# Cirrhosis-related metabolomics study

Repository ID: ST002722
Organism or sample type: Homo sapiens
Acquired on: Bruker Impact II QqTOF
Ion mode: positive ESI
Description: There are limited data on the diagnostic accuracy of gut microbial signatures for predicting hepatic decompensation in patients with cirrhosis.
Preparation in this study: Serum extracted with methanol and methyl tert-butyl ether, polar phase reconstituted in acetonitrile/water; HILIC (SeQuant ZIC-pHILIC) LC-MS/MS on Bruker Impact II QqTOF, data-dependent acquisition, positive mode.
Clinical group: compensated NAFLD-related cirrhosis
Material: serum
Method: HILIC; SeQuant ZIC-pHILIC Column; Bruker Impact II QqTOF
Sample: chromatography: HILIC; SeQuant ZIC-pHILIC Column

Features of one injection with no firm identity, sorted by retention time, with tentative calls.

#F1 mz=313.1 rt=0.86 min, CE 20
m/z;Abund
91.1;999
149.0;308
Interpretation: Ion formula C19H21O4+; adduct and structure open. This scan alone may not settle the call.

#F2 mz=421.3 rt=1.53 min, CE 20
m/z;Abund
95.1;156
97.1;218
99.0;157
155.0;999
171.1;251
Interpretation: Ion formula C21H42O6P+; adduct and structure open. This scan alone may not settle the call.

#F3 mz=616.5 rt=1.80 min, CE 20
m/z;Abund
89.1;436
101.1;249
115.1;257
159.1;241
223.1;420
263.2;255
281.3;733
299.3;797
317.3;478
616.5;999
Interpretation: Likely multiply charged ion. This ion alone may not settle the call. The spectrum may be mixed.

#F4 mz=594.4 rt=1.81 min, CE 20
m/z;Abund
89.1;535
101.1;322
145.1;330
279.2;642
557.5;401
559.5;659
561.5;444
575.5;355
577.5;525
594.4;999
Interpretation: Likely multiply charged ion. This ion alone may not settle the call.

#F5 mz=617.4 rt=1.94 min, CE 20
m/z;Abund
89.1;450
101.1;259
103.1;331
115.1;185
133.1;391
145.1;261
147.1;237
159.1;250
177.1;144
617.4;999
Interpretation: Likely multiply charged ion. This ion alone may not settle the call. The spectrum may be mixed.

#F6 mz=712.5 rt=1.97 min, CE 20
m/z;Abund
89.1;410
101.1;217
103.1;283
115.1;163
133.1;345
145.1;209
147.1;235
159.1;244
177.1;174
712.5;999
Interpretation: Likely multiply charged ion. This ion alone may not settle the call. The spectrum may be mixed.

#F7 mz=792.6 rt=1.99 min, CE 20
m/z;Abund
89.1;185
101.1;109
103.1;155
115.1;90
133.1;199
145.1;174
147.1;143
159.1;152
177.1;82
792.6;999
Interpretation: Likely multiply charged ion. This ion alone may not settle the call. The spectrum may be mixed.

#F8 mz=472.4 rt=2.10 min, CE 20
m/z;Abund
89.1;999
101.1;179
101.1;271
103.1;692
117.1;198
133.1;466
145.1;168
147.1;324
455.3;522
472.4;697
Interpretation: Ion formula C22H50NO9+; adduct and structure open. This scan alone may not settle the call.

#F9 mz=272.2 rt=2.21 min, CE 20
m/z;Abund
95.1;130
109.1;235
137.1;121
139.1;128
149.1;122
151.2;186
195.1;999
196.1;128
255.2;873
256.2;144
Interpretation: Ion formula probably C15H27O4+. What was isolated is the M+1 isotope of that ion.

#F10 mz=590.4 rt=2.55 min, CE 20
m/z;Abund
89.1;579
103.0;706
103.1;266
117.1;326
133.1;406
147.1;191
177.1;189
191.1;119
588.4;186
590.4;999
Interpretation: Ion formula probably C26H56NO13+. This ion alone may not settle the call.

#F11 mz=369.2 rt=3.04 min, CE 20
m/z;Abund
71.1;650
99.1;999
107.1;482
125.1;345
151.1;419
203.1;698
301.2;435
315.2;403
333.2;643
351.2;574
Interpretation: Ion formula probably C20H33O6+. This ion alone may not settle the call.

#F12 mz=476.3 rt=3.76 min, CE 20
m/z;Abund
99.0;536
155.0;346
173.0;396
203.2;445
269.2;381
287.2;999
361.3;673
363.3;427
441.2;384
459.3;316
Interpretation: Ion formula probably C23H43NO7P+. This scan alone may not settle the call.

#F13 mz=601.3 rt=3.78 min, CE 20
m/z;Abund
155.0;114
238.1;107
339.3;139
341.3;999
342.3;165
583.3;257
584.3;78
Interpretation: Ion formula C27H54O12P+; adduct and structure open. This scan alone may not settle the call.

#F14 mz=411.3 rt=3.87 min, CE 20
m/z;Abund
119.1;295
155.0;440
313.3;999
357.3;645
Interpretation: Ion formula C19H40O7P+; adduct and structure open. This scan alone may not settle the call.

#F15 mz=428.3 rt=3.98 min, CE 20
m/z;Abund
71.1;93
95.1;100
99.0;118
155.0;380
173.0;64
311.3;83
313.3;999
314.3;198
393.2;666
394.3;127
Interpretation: Ion formula probably C19H42NO9+. The call may need more than this one scan.

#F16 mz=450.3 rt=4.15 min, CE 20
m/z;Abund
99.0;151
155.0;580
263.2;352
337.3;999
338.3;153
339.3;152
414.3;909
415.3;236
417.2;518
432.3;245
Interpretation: Ion formula C26H44NO5+; adduct and structure open. This scan alone may not settle the call.

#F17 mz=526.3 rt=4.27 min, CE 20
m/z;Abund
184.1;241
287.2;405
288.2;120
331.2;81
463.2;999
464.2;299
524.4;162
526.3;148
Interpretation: Ion formula probably C26H40NO10+. This scan alone may not settle the call.

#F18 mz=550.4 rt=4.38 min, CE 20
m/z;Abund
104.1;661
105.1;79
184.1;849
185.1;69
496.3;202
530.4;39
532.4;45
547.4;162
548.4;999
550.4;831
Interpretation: Ion formula probably C28H56NO9+. The call may need more than this one scan.

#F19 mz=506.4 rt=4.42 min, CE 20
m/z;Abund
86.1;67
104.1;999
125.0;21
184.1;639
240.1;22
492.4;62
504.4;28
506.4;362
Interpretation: Ion formula C26H53NO6P+; adduct and structure open. This scan alone may not settle the call.

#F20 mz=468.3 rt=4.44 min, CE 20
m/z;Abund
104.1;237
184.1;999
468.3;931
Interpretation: Ion formula probably C26H44NO6+. What was isolated is the M+2 isotope of that ion.

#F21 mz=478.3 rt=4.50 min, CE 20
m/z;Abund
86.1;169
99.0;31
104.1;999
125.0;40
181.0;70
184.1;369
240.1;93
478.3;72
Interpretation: Ion formula probably C24H49NO6P+. This ion alone may not settle the call.

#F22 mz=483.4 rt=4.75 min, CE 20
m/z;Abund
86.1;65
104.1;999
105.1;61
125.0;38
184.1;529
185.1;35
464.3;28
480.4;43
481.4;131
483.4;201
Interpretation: Ion formula probably C24H53NO6P+. What was isolated is the M+1 isotope of that ion.

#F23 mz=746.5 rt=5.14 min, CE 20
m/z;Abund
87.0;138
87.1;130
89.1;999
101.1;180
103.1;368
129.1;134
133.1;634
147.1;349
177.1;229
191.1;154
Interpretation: Ion formula probably C36H76NO14+. The call may need more than this one scan. The spectrum may be mixed.

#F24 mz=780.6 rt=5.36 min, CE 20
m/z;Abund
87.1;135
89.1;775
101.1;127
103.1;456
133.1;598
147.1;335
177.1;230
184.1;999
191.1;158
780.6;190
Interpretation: Ion formula probably C42H80NNaO8P+. This ion alone may not settle the call. The spectrum may be mixed.

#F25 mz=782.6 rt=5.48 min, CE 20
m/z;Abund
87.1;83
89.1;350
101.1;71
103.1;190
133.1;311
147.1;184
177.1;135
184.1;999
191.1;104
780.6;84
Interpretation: Ion formula C42H82NNaO8P+; adduct and structure open. This ion alone may not settle the call. The spectrum may be mixed.

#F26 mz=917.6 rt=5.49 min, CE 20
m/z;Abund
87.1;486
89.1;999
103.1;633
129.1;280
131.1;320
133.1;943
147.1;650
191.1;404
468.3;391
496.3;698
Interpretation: Ion formula probably C52H89N2O11+. This ion alone may not settle the call. The spectrum may be mixed.

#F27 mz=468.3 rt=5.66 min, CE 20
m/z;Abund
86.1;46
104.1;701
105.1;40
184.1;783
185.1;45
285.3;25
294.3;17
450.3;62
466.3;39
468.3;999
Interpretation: Ion formula probably C26H44NO6+. What was isolated is the M+2 isotope of that ion.

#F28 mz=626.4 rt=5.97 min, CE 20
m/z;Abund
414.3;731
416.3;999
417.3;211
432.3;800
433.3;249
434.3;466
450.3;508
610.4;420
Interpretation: C32H52NO11+; most likely C32H51NO11 as [M+H]+. No structure assigned. This scan alone may not settle the call.
Possible structures for C32H51NO11 [M+H]+ (probability): Glycochenodeoxycholic acid 3-glucuronide, CC(CCC(=O)NCC(=O)O)C1CCC2C3C(O)CC4CC(OC5OC(C(=O)O)C(O)C(O)C5O)CCC4(C)C3CCC12C, p=0.21; CC(CCC(=O)NCC(=O)O)C1CCC2C3CCC4CC(OC5OC(C(=O)O)C(O)C(O)C5O)CCC4(C)C3CC(O)C12C (in silico), p=0.04; not listed, p=0.75

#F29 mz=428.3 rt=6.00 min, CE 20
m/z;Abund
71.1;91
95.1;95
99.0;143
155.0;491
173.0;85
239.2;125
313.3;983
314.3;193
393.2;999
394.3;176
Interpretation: Ion formula probably C19H42NO9+. The call may need more than this one scan.

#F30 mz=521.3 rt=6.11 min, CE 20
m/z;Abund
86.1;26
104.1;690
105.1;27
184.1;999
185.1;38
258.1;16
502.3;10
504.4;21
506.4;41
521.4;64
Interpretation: Ion formula probably C26H51NO7P+. What was isolated is the M+1 isotope of that ion.

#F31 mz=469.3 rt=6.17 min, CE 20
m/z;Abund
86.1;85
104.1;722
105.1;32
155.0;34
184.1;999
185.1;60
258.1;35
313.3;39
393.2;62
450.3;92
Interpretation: Ion formula C22H47NO7P+; adduct and structure open. What was isolated is the M+1 isotope of that ion.

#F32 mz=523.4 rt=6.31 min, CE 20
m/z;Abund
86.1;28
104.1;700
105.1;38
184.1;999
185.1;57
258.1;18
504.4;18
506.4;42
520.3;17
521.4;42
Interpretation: Ion formula probably C26H53NO7P+. What was isolated is the M+1 isotope of that ion.

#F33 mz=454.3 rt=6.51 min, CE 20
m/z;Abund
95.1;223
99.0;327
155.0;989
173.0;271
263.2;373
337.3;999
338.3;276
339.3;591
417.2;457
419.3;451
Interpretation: Ion formula probably C24H40NO7+. The call may need more than this one scan.

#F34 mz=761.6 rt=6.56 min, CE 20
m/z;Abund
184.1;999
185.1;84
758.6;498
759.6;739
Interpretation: Ion formula probably C42H83NO8P+. What was isolated is the M+1 isotope of that ion.
